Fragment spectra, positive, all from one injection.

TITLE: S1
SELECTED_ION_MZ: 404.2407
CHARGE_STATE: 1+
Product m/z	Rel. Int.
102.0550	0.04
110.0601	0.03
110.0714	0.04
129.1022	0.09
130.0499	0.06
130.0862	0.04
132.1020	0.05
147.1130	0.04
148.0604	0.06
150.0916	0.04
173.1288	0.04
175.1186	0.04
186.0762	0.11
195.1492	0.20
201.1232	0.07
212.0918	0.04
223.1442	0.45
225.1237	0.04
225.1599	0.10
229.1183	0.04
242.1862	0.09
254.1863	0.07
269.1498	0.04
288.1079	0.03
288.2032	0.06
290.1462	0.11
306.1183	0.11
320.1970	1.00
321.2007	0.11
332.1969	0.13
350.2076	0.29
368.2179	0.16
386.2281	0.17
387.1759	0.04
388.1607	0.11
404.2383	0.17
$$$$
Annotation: Ion C18H34N3O7+, likely [M+H]+ of C18H33N3O7; structure open. RT = 38 s

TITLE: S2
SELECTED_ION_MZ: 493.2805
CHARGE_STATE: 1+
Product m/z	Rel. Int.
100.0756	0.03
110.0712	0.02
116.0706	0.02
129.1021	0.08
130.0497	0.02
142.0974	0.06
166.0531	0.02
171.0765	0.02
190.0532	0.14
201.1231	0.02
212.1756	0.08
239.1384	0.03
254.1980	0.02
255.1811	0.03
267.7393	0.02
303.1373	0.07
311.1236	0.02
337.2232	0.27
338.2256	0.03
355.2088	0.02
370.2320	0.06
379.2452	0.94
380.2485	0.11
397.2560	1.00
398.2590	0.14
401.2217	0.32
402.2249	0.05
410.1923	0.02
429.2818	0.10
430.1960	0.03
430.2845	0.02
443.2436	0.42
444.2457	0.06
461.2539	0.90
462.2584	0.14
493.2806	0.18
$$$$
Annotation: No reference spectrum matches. No confident formula. Mass differences fit CH4O to 461.2539. Fragments with one fitting formula: 142.0974 C6H12N3O+, 129.1021 C6H13N2O+. RT = 84 s

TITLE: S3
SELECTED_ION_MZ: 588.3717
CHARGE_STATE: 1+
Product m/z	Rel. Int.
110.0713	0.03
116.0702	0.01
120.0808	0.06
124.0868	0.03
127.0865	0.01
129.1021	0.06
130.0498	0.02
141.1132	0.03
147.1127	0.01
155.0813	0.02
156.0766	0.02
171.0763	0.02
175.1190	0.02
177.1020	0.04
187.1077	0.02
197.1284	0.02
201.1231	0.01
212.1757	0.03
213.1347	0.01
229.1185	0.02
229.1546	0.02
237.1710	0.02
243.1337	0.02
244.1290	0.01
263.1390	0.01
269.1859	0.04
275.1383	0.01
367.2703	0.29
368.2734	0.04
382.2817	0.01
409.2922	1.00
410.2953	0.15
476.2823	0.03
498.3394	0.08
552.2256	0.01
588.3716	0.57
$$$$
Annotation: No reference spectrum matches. No confident formula. Fragments with one fitting formula: 129.1021 C6H13N2O+, 120.0808 C8H10N+. RT = 128 s

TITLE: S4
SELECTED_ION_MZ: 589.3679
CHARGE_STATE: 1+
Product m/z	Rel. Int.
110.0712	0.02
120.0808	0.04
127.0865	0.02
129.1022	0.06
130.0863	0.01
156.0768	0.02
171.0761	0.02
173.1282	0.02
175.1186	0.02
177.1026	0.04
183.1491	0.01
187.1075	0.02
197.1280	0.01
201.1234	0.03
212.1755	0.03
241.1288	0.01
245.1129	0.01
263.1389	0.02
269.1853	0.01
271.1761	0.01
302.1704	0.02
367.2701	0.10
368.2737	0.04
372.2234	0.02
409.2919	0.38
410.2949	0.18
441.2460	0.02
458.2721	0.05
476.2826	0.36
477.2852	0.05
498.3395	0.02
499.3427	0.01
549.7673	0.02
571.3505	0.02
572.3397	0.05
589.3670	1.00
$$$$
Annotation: Ion C25H49N8O8+, likely [M+H]+ of C25H48N8O8; structure open. A better scan would help confirm this. RT = 132 s

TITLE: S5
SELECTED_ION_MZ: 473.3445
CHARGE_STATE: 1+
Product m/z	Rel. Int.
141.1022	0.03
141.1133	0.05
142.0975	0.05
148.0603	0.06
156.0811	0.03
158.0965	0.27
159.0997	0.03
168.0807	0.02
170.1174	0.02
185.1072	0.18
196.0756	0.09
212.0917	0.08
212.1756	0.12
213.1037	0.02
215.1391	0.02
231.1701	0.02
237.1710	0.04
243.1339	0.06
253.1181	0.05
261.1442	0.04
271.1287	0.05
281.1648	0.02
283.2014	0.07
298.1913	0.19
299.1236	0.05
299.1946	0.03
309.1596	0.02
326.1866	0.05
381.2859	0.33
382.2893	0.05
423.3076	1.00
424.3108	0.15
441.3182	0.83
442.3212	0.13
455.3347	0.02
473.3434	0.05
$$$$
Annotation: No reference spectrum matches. No confident formula. Mass differences fit CH4O to 441.3182. Fragments with one fitting formula: 158.0965 C11H12N+. RT = 178 s

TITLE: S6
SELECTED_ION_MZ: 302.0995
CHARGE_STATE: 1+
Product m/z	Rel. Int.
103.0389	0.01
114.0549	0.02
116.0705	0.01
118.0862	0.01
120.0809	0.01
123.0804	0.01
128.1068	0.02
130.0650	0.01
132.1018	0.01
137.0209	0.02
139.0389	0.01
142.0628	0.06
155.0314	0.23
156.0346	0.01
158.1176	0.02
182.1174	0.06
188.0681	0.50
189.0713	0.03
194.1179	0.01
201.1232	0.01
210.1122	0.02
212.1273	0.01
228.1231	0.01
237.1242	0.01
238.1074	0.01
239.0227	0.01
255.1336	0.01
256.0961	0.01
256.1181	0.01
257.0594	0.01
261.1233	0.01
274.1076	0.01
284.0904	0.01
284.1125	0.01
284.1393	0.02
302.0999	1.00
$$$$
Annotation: Tentatively 5-[[(1S)-1-carboxy-2-phenylethyl]amino]-5-oxopentanoic acid, O=C(O)CCCC(=O)NC(Cc1ccccc1)C(=O)O or a related isomer (C14H17NO5, [M+Na]+). Likely class: Carboxylic acids and derivatives. RT = 179 s

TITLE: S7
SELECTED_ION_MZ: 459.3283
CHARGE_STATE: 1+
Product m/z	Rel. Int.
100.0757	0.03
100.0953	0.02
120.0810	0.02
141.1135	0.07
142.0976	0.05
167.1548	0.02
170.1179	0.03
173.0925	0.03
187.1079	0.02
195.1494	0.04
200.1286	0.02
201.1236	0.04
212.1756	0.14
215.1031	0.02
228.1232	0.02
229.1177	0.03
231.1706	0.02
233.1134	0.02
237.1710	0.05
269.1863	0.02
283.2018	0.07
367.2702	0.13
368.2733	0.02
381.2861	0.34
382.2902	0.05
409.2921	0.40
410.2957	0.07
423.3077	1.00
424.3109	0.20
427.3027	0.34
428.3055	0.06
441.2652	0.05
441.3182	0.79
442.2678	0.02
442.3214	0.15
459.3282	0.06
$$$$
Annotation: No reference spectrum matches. Formula candidates: C21H43N6O5+, score 0.82. The first would be C21H42N6O5 as [M+H]+. Assuming C21H43N6O5+: main product ions: 441.3182 C21H41N6O4+, 423.3077 C21H39N6O3+. Mass differences fit H2O to 441.3182, CH4O to 427.3027, 2 H2O to 423.3077. RT = 182 s

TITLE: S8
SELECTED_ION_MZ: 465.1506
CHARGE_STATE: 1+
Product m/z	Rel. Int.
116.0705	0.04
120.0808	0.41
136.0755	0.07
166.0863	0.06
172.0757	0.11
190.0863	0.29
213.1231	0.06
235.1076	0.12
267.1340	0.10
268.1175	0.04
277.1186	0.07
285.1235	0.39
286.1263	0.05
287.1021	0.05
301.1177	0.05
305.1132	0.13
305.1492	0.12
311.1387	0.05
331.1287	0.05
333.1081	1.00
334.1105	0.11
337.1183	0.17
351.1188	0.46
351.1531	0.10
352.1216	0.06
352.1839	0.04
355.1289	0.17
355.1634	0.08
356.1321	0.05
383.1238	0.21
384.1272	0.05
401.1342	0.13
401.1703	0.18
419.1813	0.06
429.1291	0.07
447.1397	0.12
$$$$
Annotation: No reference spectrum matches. Formula candidates: C21H25N2O10+, score 0.76; C22H29N2O5S2+, score 0.15. The first would be C21H24N2O10 as [M+H]+. Mass differences fit H2O to 447.1397, CH2O2 + H2O to 401.1342, C5H8O4 to 333.1081. Fragments with one fitting formula: 136.0755 C8H10NO+, 120.0808 C8H10N+. Often a marker: 120.0808 (phenylalanine immonium); isomers are possible. RT = 186 s

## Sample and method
Organism or sample type: Streptomyces sp. BK038
Instrument: Q Exactive
Study design: Bacterial isolates from Populus trees were each grown in R2A medium, and their culture supernatants were profiled by LC-MS/MS. The study surveys the metabolite output of 153 isolates, with culture medium blanks as controls.
Run details: medium: R2A; strain: Streptomyces sp. BK038; extract: methanol-water (1:1); material: culture supernatant; method: C18 reverse phase, positive mode, Q Exactive
Title: Populus trees 153 microbial isolates
